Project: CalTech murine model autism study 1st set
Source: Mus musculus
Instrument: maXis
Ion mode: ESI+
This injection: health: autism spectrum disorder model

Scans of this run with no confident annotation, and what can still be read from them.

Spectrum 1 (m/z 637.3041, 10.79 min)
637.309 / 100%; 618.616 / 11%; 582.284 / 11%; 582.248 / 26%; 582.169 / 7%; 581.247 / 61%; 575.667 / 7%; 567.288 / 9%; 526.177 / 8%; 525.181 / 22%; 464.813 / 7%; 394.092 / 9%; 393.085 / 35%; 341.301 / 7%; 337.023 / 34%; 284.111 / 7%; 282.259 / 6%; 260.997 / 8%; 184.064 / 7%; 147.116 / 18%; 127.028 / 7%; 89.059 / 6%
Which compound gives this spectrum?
Low-mass fragments fit 147.116 C11H15+, 89.059 C4H9O2+. No confident formula. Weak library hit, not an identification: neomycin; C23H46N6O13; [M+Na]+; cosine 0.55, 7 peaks.

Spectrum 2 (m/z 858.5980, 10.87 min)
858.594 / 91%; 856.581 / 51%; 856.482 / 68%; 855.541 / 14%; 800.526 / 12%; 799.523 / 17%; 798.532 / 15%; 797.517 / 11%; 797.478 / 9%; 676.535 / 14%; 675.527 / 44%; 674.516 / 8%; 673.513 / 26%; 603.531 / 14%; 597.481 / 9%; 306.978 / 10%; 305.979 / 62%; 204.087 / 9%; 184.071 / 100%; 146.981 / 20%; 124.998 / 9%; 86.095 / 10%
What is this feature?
A weak lead: PC 42:8, C50H84NO8P, [M+H]+.
Annotated peaks: 858.594 C50H85NO8P+ (precursor) | 799.523 C47H76O8P+ | 676.535 C41H75NO4P+ | 603.531 C39H71O4+ | 204.087 C8H14NO5+ | 184.071 C5H15NO4P+ | 124.998 C2H6O4P+ | 86.095 C5H12N+

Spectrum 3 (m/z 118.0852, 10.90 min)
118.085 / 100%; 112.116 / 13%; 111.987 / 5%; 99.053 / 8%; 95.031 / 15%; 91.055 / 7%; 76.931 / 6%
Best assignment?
Ion formula probably C5H12NO2+. A better scan would help confirm this.

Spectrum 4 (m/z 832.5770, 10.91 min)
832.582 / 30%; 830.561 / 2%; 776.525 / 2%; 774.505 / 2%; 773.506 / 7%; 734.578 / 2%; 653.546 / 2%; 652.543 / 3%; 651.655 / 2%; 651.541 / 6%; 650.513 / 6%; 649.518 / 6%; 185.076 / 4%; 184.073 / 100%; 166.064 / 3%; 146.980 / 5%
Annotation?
Ion formula probably C48H83NO8P+.
Annotated peaks: 832.582 C48H83NO8P+ (precursor) | 773.506 C45H74O8P+ | 184.073 C5H15NO4P+

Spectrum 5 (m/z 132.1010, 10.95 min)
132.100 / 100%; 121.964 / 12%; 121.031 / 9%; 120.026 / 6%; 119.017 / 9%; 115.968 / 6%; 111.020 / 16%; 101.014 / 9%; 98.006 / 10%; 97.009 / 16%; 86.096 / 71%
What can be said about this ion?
C6H14NO2+; most likely C6H13NO2 as [M+H]+. No structure assigned.

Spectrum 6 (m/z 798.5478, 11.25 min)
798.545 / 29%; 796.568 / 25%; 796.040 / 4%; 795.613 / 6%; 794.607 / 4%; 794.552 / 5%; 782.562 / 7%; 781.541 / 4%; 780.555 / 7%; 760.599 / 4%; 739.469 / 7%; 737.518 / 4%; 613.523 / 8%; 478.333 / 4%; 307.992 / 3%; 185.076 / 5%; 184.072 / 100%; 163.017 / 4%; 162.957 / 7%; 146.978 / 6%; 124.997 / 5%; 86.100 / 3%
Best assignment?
A weak lead: PI-Cer 34:0;O3, C40H80NO12P, [M+H]+. A better scan would help confirm this.
Annotated peaks: 798.545 C40H81NO12P+ (precursor) | 739.469 C37H72O12P+ | 478.333 C24H48NO8+ | 184.072 C5H15NO4P+

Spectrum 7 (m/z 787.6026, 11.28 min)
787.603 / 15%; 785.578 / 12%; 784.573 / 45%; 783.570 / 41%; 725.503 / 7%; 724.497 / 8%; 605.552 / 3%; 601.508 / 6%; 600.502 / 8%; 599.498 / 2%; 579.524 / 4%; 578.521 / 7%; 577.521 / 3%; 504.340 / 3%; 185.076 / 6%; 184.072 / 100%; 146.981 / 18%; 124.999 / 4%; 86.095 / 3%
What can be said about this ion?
Ion formula C44H85NO8P+; adduct and structure open. What was isolated is the M+1 isotope of that ion.

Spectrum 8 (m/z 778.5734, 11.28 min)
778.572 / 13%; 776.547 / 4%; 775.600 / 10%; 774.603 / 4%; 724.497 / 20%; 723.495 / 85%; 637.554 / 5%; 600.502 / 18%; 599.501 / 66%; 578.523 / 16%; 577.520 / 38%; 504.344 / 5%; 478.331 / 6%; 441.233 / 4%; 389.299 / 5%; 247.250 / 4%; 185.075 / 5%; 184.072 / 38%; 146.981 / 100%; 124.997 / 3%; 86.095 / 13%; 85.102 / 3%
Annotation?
Ion formula probably C45H81NO7P+. A better scan would help confirm this.
